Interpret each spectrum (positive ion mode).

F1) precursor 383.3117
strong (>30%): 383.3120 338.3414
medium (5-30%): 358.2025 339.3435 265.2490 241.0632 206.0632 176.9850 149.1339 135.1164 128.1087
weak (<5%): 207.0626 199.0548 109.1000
Low-mass fragments fit 135.1164 C10H15+, 109.1000 C8H13+. No formula scored well. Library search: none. Eluted at 7.6 min.

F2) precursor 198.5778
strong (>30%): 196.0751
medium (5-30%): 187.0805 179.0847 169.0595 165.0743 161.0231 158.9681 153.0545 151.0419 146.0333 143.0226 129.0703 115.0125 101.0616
No formula scored well. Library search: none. Eluted at 4.4 min.

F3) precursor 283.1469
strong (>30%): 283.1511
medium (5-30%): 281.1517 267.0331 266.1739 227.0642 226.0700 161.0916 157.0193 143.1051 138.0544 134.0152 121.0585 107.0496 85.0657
Low-mass fragments fit 138.0544 C7H8NO2+. No formula scored well. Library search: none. Eluted at 3.0 min.

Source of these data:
Sample origin: Homo sapiens
Instrument: maXis
Preparation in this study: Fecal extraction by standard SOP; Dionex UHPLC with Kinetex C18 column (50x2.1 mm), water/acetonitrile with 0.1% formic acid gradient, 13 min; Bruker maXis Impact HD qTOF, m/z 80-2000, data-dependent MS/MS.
Sample: material: feces
Project: Danone fermentation study
